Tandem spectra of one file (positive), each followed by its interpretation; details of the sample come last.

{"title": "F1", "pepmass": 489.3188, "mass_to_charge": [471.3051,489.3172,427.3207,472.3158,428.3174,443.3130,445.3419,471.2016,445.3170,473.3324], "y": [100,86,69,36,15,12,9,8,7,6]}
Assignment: Ion C27H46NaO6+, likely [M+Na]+ of C27H46O6; structure open. Likely class: Steroids and steroid derivatives. Estimated probability 0.94. tR 315 s.
Fragment ions: 427.3207 C26H44NaO3+ loss of CH2O3 | 443.3130 C26H44NaO4+ loss of CH2O2 | 471.3051 C27H44NaO5+ loss of H2O | 489.3172 C27H46NaO6+ precursor
Chance of each structure for C27H46O6 [M+Na]+: CC(CCC(O)C(C)C(=O)O)C1CCC2C3C(O)CC4CC(O)CCC4(C)C3CC(O)C12C (7%) | CC(CCCC(C)(O)C(=O)O)C1CCC2C3C(O)CC4CC(O)CCC4(C)C3CC(O)C12C (5%) | not listed (88%)

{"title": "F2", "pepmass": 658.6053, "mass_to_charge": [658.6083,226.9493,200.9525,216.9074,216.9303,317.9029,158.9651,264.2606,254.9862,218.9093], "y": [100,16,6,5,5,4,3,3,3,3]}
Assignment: Ion formula probably C41H81NNaO3+. This ion alone may not settle the call. tR 727 s.

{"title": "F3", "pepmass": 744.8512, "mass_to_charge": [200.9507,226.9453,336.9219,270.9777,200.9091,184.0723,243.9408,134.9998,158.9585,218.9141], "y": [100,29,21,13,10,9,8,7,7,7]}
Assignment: Likely salt cluster ion: C9H11N2O22Na9K+. Estimated probability 0.62. tR 728 s.

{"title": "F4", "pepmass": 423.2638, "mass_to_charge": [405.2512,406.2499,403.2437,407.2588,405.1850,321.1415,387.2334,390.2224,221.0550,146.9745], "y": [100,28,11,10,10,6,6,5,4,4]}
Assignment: Ion formula probably C26H35N2O3+. Estimated probability 0.55. tR 231 s.
Fragment ions: 405.2512 C26H33N2O2+ loss of H2O

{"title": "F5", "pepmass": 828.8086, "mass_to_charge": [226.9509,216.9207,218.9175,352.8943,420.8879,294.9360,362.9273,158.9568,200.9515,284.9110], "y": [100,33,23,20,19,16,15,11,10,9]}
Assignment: Likely salt cluster ion: C11H11O22ClNa13+. Estimated probability 0.58. tR 633 s.

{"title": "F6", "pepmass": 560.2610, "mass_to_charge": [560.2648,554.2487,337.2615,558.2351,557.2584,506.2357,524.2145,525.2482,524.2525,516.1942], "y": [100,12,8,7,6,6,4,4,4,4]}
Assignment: Unknown. tR 262 s.

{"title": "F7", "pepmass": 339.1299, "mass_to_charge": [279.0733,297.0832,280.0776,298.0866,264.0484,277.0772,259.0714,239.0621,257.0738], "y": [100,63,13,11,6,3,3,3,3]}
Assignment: Ion formula probably C17H18F3N2O2+. Estimated probability 0.65. tR 421 s.
Fragment ions: 279.0733 C14H10F3N2O+ loss of C3H8O | 297.0832 C14H12F3N2O2+ loss of C3H6
Chance of each structure for C17H17F3N2O2 [M+H]+: Cc1c(Nc2ncccc2C(=O)OC(C)C)cccc1C(F)(F)F (41%) | not listed (59%)

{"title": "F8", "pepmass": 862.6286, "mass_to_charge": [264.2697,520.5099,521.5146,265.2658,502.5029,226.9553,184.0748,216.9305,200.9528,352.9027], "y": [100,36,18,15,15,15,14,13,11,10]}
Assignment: Probably Hex2Cer 34:1;O2, C46H87NO13, as [M+H]+. Estimated probability 0.76. tR 503 s.
Fragment ions: 184.0748 C12H10NO+ | 200.9528 C2HO11+ | 264.2697 C18H34N+ | 520.5099 C34H66NO2+

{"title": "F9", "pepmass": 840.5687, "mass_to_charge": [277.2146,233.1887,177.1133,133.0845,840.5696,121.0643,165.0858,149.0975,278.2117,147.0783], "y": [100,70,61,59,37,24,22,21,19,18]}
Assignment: Ion C42H82NO15+, likely [M+NH4]+ of C42H78O15; structure open. Estimated probability 0.83. tR 369 s.
Fragment ions: 121.0643 C8H9O+ | 133.0845 C6H13O3+ | 177.1133 C8H17O4+ | 233.1887 C16H25O+ | 277.2146 C18H29O2+ | 278.2117 C17H28NO2+ | 840.5696 C42H82NO15+ precursor
Chance of each structure for C42H78O15 [M+NH4]+: Triton X-100.14, CC(C)(C)CC(C)(C)c1ccc(OCCOCCOCCOCCOCCOCCOCCOCCOCCOCCOCCOCCOCCOCCO)cc1 (45%) | CCCCCCCCc1ccc(OCCOCCOCCOCCOCCOCCOCCOCCOCCOCCOCCOCCOCCOCCO)cc1 (15%) | not listed (40%)

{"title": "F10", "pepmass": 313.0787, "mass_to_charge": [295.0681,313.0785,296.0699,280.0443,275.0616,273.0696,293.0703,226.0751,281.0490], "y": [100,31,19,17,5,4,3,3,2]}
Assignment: [M+H]+ of C14H11F3N2O3, probably 5-Hydroxyflunixin, Cc1c(Nc2ncc(O)cc2C(=O)O)cccc1C(F)(F)F. Estimated probability 0.90. tR 269 s.
Fragment ions: 295.0681 C14H10F3N2O2+ loss of H2O | 313.0785 C14H12F3N2O3+ precursor
Chance of each structure for C14H11F3N2O3 [M+H]+: 5-Hydroxyflunixin, Cc1c(Nc2ncc(O)cc2C(=O)O)cccc1C(F)(F)F (90%) | not listed (10%)

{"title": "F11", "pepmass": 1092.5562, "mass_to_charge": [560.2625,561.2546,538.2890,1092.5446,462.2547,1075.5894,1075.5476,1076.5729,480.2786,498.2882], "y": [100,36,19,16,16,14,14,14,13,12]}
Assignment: Ion formula probably C52H86NO23+. Much of the strong signal is not assigned to this ion. tR 265 s.

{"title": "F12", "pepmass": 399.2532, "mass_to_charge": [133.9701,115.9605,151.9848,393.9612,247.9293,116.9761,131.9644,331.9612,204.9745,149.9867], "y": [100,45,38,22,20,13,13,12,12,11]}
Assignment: Ion formula probably C18H40O7P+. This scan alone may not settle the call. Much of the strong signal is not assigned to this ion. tR 762 s.

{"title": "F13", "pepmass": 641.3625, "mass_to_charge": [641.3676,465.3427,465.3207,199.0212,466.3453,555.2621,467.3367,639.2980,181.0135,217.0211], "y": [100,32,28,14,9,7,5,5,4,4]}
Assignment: Ion C35H54NaO9+, likely [M+Na]+ of C35H54O9; structure open. This scan alone may not settle the call. Estimated probability 0.84. tR 335 s.
Fragment ions: 181.0135 C8H5O5+ | 199.0212 C6H8NaO6+ | 465.3427 C24H49O8+ | 641.3676 C35H54NaO9+ precursor
Chance of each structure for C35H54O9 [M+Na]+: CC1(C)CCC2C(=O)CC3(C)C(=CCC4C5(C)CCC(OC6OC(C(=O)O)C(O)C(O)C6O)C(C)(CO)C5CCC43C)C2C1 (17%) | CC1(C)CCC2(O)C(=O)CC3(C)C(=CCC4C5(C)CCC(OC6OC(C(=O)O)C(O)C(O)C6O)C(C)(C)C5CCC43C)C2C1 (11%) | not listed (72%)

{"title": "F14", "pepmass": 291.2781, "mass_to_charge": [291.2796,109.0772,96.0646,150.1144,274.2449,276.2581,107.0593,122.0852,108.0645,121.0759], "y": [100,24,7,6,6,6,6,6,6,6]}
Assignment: The ion is C19H35N2+. This scan alone may not settle the call. Estimated probability 0.97. tR 493 s.
Fragment ions: 107.0593 C6H7N2+ | 109.0772 C6H9N2+ | 121.0759 C7H9N2+ | 291.2796 C19H35N2+ precursor

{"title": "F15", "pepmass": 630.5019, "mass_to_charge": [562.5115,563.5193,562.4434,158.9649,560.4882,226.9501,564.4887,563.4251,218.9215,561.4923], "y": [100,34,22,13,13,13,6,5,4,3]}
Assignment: Reads as inorganic or metal-containing ion. Estimated probability 0.80. tR 577 s.

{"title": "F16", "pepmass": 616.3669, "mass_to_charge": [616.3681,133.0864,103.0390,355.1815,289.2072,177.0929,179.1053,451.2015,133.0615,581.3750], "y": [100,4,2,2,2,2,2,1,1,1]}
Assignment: Low-mass fragments fit 103.0390 C4H7O3+. tR 459 s.

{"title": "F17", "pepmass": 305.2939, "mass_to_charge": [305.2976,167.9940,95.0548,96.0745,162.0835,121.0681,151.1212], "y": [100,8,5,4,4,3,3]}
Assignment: The ion is C20H37N2+. This scan alone may not settle the call. tR 520 s.

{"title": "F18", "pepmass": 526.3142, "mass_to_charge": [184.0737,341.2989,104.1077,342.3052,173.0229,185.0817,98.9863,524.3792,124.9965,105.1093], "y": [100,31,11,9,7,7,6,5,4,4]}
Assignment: Tentatively the lipid LPS 18:0 (C24H48NO9P, [M+H]+). Estimated probability 0.55. tR 410 s.
Fragment ions: 104.1077 C5H14NO+ | 185.0817 C9H13O4+

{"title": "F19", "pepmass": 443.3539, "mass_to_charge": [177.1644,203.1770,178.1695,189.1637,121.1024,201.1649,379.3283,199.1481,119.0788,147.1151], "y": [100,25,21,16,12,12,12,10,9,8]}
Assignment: Ion C29H47O3+, likely [M+H]+ of C29H46O3; structure open. Likely class: Prenol lipids. This scan alone may not settle the call. Estimated probability 0.80. tR 336 s.
Fragment ions: 121.1024 C9H13+ | 147.1151 C11H15+ | 177.1644 C13H21+ | 189.1637 C14H21+ | 199.1481 C15H19+ | 201.1649 C15H21+

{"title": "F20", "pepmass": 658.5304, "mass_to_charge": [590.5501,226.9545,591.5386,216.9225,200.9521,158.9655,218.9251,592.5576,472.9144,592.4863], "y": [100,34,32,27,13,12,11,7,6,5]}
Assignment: Reads as inorganic or metal-containing ion. This scan alone may not settle the call. Estimated probability 0.77. tR 612 s.

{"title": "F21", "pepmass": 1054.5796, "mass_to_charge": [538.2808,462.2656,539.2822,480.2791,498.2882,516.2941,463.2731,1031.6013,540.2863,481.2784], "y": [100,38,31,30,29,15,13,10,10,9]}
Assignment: The ion is C52H90N2NaO14S2+. What was isolated is the M+1 isotope of that ion. tR 258 s.

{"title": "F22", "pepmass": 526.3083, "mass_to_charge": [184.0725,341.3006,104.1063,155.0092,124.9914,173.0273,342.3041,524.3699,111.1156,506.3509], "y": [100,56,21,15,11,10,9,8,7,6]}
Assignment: Tentatively the lipid LPS 18:0 (C24H48NO9P, [M+H]+). Estimated probability 0.54. tR 418 s.
Fragment ions: 104.1063 C5H14NO+ | 111.1156 C8H15+ | 155.0092 C3H8O5P+ | 184.0725 C5H15NO4P+

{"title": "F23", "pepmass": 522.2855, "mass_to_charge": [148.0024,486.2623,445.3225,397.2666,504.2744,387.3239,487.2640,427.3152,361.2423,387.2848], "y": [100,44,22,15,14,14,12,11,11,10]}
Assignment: Ion C26H45NNaO6S+, likely [M+Na]+ of C26H45NO6S; structure open. Likely class: Steroids and steroid derivatives. Estimated probability 1.00. tR 318 s.
Fragment ions: 361.2423 C19H37O4S+ | 387.2848 C23H40NaO3+ | 387.3239 C24H44NaO2+ | 427.3152 C26H44NaO3+ loss of HNO3S | 504.2744 C26H43NNaO5S+ loss of H2O
Chance of each structure for C26H45NO6S [M+Na]+: Taurodeoxycholic acid, CC(CCC(=O)NCCS(=O)(=O)O)C1CCC2C3CCC4CC(O)CCC4(C)C3CC(O)C12C (30%) | CC(CCC(=O)NCCS(=O)(=O)O)C1CCC2C3C(O)CC4CCCCC4(C)C3CC(O)C12C (7%) | CC(CCC(=O)NCCS(=O)(=O)O)C1CCC2C1C(C)CC1C2C(O)CC2CC(O)CCC21C (5%) | not listed (58%)

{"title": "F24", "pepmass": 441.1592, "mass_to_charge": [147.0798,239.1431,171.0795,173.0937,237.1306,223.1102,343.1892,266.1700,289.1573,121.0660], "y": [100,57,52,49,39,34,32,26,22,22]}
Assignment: [M+H]+ of C21H28O8S; a weak lead is CC12C=CC(=O)C=C1CCC1C2C(O)CC2(C)C1CCC2(O)C(=O)COS(=O)(=O)O or something close to it. Likely class: Steroids and steroid derivatives. Estimated probability 0.50. tR 237 s.
Fragment ions: 121.0660 C8H9O+ | 147.0798 C10H11O+ | 171.0795 C12H11O+ | 223.1102 C16H15O+ | 237.1306 C14H21OS+ | 239.1431 C17H19O+ | 343.1892 C21H27O4+ loss of H2O4S
Chance of each structure for C21H28O8S [M+H]+: CC12C=CC(=O)C=C1CCC1C2C(O)CC2(C)C1CCC2(O)C(=O)COS(=O)(=O)O (43%) | CC12C=CC(=O)C=C1CCC1C2C(O)CC2(C)C1CCC2(OS(=O)(=O)O)C(=O)CO (15%) | not listed (42%)

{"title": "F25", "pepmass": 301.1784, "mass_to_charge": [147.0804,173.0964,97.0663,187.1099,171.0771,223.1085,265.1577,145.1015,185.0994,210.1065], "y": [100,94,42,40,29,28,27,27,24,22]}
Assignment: Ion formula probably C19H25O3+. Estimated probability 0.87. tR 261 s.
Fragment ions: 145.1015 C11H13+ | 147.0804 C10H11O+ | 173.0964 C12H13O+ | 187.1099 C13H15O+ | 265.1577 C19H21O+ loss of 2 H2O
Chance of each structure for C19H24O3 [M+H]+: CC12C=CC(=O)C=C1CCC1C2C(O)CC2(C)C(=O)CCC12 (26%) | 17beta-Hydroxy-3-methoxyestra-1,3,5(10)-trien-16-one, COc1ccc2c(c1)CCC1C2CCC2(C)C(O)C(=O)CC12 (8%) | COc1ccc2c(c1)CCC1C2CCC2(C)C(O)CC3OC312 (6%) | not listed (60%)

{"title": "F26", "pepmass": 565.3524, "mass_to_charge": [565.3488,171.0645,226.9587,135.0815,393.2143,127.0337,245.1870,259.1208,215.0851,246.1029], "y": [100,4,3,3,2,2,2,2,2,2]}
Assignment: Ion formula probably C28H54O9P+. This ion alone may not settle the call. tR 463 s.

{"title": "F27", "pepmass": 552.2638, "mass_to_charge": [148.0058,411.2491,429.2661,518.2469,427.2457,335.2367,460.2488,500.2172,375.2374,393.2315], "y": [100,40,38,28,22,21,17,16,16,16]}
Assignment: Ion C26H43NNaO8S+, likely [M+Na]+ of C26H43NO8S; structure open. This scan alone may not settle the call. Estimated probability 0.81. tR 235 s.
Fragment ions: 148.0058 C4H6NO3S+ | 393.2315 C19H37O6S+ | 411.2491 C24H36NaO4+
Chance of each structure for C26H43NO8S [M+Na]+: CC(C=CC(=O)NCCS(=O)(=O)O)C1CCC2C3C(O)C(O)C4CC(O)CCC4(C)C3CC(O)C12C (9%) | CC12CCC(O)CC1CC(O)C1C2CCC2(C)C(C(CCC(=O)NCCS(=O)(=O)O)C(=O)O)CCC12 (in silico) (6%) | not listed (85%)

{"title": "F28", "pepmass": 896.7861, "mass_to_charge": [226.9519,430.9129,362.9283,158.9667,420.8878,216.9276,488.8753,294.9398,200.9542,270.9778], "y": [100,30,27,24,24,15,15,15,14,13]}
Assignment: Likely salt cluster ion: C12H12O24ClNa14+. Estimated probability 0.59. tR 670 s.

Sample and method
Source given for the study: animalia
Acquired on: maXis
Preparation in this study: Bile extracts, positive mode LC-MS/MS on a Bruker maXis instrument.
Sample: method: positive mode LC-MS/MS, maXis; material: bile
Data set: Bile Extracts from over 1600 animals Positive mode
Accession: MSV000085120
